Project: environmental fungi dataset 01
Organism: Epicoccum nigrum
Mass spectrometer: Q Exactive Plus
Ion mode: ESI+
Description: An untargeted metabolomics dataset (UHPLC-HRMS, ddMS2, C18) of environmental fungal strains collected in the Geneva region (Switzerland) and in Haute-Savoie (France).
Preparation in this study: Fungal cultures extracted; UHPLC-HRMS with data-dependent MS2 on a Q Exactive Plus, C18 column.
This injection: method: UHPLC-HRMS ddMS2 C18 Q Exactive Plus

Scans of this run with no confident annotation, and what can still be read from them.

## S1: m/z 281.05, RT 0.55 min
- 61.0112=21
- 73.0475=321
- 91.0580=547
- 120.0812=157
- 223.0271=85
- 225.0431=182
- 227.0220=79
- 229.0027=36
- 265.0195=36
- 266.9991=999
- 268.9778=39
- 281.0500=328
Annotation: Reads as siloxane background ion.

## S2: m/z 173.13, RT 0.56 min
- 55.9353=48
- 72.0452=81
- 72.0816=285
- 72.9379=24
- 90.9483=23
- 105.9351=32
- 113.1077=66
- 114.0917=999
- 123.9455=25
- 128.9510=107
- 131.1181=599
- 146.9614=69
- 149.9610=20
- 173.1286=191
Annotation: Fragments with one fitting formula: 131.1181 C6H15N2O+, 114.0917 C6H12NO+, 113.1077 C6H13N2+.

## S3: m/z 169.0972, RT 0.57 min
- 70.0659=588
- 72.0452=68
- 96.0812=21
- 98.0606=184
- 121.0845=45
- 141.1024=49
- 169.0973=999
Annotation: Fragments with one fitting formula: 141.1024 C7H13N2O+, 98.0606 C5H8NO+.

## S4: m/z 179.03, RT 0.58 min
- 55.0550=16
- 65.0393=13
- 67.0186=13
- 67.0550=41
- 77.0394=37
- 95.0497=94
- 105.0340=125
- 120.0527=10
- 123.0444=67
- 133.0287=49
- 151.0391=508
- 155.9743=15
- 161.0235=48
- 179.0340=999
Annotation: Fragments with one fitting formula: 123.0444 C7H7O2+.

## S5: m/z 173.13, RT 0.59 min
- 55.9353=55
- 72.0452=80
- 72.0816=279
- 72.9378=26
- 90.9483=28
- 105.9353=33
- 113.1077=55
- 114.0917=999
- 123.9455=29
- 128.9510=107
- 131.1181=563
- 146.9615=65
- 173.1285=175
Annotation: Fragments with one fitting formula: 131.1181 C6H15N2O+, 114.0917 C6H12NO+, 113.1077 C6H13N2+.

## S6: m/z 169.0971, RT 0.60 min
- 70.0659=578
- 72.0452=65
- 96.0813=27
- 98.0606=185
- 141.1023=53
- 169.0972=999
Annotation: Fragments with one fitting formula: 141.1023 C7H13N2O+, 98.0606 C5H8NO+.

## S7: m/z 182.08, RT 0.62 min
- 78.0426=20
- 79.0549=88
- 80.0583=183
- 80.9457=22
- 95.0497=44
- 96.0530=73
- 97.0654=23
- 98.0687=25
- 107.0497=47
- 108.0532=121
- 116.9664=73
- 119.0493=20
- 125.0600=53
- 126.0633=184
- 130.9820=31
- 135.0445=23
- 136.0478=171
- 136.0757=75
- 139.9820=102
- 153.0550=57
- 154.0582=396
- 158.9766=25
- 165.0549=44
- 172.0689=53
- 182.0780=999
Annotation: Fragments with one fitting formula: 153.0550 C8H9O3+, 136.0757 C8H10NO+, 125.0600 C7H9O2+, 107.0497 C7H7O+, 97.0654 C6H9O+, 95.0497 C6H7O+.

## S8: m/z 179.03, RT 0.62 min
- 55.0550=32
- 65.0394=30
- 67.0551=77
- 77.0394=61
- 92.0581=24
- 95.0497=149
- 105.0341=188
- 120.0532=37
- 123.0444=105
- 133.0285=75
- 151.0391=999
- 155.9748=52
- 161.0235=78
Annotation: Fragments with one fitting formula: 123.0444 C7H7O2+.

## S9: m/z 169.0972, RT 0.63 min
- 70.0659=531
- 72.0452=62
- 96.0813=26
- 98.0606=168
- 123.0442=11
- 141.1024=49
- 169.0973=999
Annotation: Fragments with one fitting formula: 141.1024 C7H13N2O+, 98.0606 C5H8NO+.

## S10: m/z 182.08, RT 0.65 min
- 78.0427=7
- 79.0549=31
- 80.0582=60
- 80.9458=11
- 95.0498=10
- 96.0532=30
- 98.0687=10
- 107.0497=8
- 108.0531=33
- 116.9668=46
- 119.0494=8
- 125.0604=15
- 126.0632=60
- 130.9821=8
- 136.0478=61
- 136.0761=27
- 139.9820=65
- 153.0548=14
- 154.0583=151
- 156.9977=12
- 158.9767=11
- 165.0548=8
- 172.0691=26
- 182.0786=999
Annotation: Fragments with one fitting formula: 153.0548 C8H9O3+, 136.0761 C8H10NO+, 107.0497 C7H7O+, 95.0498 C6H7O+.

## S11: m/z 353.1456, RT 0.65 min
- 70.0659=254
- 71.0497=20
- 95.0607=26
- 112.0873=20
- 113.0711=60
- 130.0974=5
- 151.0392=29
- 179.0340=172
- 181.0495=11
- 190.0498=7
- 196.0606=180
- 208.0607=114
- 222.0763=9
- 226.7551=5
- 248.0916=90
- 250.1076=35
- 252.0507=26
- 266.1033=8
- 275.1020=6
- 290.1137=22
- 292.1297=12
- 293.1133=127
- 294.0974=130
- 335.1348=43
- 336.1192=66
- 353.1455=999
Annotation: Fragments with one fitting formula: 113.0711 C5H9N2O+, 112.0873 C5H10N3+, 95.0607 C5H7N2+, 71.0497 C4H7O+.

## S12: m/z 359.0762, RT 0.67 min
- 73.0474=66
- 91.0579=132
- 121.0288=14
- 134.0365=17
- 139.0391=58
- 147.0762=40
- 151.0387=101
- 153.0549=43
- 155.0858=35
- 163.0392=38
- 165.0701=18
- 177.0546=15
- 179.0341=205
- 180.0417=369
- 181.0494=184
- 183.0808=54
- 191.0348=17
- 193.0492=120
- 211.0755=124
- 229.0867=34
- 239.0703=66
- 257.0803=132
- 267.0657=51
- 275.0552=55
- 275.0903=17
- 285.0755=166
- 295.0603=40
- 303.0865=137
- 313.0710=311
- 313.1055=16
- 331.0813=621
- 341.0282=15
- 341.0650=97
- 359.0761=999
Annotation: Possibly a dimer of the ion at 180.0417. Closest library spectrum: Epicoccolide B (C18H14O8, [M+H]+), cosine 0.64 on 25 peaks; too weak to name it. Fragments with one fitting formula: 155.0858 C12H11+, 153.0549 C8H9O3+, 139.0391 C7H7O3+.

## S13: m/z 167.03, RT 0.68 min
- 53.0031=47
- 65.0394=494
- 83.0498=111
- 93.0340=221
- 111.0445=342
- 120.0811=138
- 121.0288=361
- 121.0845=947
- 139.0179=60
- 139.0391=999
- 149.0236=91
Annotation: Fragments with one fitting formula: 111.0445 C6H7O2+.

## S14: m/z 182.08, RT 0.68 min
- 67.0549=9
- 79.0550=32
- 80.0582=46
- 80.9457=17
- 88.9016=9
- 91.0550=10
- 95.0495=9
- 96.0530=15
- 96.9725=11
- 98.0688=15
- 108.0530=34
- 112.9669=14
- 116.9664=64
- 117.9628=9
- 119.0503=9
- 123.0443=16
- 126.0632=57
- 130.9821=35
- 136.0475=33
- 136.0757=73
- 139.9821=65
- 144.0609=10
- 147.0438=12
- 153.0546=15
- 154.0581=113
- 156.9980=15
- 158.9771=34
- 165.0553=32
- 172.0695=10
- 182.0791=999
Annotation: Fragments with one fitting formula: 153.0546 C8H9O3+, 136.0757 C8H10NO+, 123.0443 C7H7O2+, 95.0495 C6H7O+.

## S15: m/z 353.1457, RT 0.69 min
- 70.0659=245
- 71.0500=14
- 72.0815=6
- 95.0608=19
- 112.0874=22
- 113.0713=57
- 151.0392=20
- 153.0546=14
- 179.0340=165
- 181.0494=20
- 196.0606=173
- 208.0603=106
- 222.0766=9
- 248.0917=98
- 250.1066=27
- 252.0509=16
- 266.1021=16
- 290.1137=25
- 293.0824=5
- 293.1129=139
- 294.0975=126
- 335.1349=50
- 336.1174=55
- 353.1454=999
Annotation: Fragments with one fitting formula: 153.0546 C8H9O3+, 113.0713 C5H9N2O+, 112.0874 C5H10N3+, 95.0608 C5H7N2+.

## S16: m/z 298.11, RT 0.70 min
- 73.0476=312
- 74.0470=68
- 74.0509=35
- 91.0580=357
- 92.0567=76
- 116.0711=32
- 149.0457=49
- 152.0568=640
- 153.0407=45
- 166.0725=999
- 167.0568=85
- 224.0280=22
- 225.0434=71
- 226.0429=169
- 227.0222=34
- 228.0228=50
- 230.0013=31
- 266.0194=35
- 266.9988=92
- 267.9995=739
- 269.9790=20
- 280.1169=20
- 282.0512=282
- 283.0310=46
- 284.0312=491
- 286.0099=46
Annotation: Fragments with one fitting formula: 167.0568 C6H7N4O2+, 166.0725 C6H8N5O+.
